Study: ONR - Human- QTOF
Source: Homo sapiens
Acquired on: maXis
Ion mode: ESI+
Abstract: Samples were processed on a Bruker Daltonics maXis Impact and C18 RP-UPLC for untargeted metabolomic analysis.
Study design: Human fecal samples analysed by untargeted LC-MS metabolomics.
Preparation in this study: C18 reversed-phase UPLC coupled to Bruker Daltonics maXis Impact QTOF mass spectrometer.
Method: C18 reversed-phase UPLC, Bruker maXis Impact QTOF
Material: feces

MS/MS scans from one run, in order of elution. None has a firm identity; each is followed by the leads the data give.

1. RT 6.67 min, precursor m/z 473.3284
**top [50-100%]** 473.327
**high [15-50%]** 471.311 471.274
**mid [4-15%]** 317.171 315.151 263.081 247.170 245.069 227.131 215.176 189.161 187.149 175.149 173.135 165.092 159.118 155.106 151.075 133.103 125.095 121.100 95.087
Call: Best ion formula, uncertain: C27H46NaO5+. This scan alone may not settle the call.
Peak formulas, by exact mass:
95.087 C7H11+
125.095 C8H13O+
151.075 C9H11O2+
155.106 C9H15O2+
159.118 C12H15+
165.092 C10H13O2+
175.149 C13H19+
187.149 C14H19+
247.170 C16H23O2+
317.171 C17H26NaO4+
473.327 C27H46NaO5+ (precursor)

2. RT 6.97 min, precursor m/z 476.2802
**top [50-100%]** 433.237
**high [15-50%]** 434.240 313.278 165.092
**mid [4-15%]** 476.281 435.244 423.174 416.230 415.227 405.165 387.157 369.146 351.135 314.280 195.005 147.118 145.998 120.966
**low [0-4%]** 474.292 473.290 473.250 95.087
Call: Composition C21H44NNaO7P+; not identified further.

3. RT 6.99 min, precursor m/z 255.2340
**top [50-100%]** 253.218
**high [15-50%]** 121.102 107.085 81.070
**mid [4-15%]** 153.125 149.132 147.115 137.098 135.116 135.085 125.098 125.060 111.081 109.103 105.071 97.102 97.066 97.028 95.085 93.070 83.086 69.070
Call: Composition C16H31O2+; not identified further. This scan alone may not settle the call.

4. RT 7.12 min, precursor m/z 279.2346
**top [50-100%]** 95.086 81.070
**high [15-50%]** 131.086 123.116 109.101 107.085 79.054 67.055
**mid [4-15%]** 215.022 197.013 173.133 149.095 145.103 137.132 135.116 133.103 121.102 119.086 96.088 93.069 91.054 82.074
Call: Probably FA 18:3, C18H30O2, as [M+H]+.
Peak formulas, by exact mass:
67.055 C5H7+
79.054 C6H7+
81.070 C6H9+
91.054 C7H7+
93.069 C7H9+
95.086 C7H11+
107.085 C8H11+
109.101 C8H13+
119.086 C9H11+
121.102 C9H13+
123.116 C9H15+
131.086 C10H11+
135.116 C10H15+
137.132 C10H17+
149.095 C10H13O+

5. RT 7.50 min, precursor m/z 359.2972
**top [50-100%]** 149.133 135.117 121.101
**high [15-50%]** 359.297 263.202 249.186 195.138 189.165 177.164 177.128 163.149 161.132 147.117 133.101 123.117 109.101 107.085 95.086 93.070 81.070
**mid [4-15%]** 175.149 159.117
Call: [M+H-H2O]+ of C24H40O3; best candidate, uncertain: Lithocholic acid, CC(CCC(=O)O)C1CCC2C3CCC4CC(O)CCC4(C)C3CCC12C.
Peak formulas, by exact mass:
81.070 C6H9+
93.070 C7H9+
95.086 C7H11+
107.085 C8H11+
109.101 C8H13+
121.101 C9H13+
123.117 C9H15+
133.101 C10H13+
135.117 C10H15+
147.117 C11H15+
149.133 C11H17+
159.117 C12H15+
161.132 C12H17+
163.149 C12H19+
175.149 C13H19+
177.128 C12H17O+
177.164 C13H21+
189.165 C14H21+
195.138 C12H19O2+
249.186 C16H25O2+
263.202 C17H27O2+
359.297 C24H39O2+ (precursor)
Ranked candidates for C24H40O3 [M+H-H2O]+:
Lithocholic acid, CC(CCC(=O)O)C1CCC2C3CCC4CC(O)CCC4(C)C3CCC12C (0.60)
CC(CCC(=O)O)C1CCC2C3CCC4CCCC(O)C4(C)C3CCC12C (0.04)
7alpha-Hydroxy-5beta-cholan-24-oic Acid, CC(CCC(=O)O)C1CCC2C3C(O)CC4CCCCC4(C)C3CCC12C (0.03)
none of these (0.33)

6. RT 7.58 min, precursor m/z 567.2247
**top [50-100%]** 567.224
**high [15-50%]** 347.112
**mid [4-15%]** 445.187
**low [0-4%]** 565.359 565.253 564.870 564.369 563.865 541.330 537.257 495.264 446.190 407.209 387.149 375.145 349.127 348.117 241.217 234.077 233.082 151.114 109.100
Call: Ion C29H36NaO10+, likely [M+Na]+ of C29H36O10; structure open. This scan alone may not settle the call.
Peak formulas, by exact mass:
109.100 C8H13+
233.082 C13H13O4+
375.145 C20H23O7+
445.187 C24H29O8+
567.224 C29H36NaO10+ (precursor)

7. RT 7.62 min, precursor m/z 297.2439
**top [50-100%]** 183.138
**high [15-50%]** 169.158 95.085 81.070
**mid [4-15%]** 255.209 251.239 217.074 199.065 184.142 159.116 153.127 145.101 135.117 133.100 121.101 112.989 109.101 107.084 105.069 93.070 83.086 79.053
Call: Ion C18H33O3+, likely [M+H]+ of C18H32O3; structure open.
Peak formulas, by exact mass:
79.053 C6H7+
81.070 C6H9+
83.086 C6H11+
93.070 C7H9+
95.085 C7H11+
105.069 C8H9+
107.084 C8H11+
109.101 C8H13+
121.101 C9H13+
133.100 C10H13+
135.117 C10H15+
145.101 C11H13+
153.127 C10H17O+
159.116 C12H15+
169.158 C11H21O+
183.138 C11H19O2+

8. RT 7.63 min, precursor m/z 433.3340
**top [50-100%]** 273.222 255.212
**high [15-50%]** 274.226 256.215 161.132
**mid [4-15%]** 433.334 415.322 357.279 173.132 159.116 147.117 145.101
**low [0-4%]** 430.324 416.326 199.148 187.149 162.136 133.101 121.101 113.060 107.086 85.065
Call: Tentatively Barbourgenin, CC1C2C(CC3C4CCC5CC(O)CCC5(C)C4CCC32C)OC12CCC(CO)CO2 or a related isomer (C27H44O4, [M+H]+).
Peak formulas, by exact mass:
145.101 C11H13+
147.117 C11H15+
159.116 C12H15+
161.132 C12H17+
173.132 C13H17+
255.212 C19H27+
273.222 C19H29O+
357.279 C24H37O2+
415.322 C27H43O3+
433.334 C27H45O4+ (precursor)
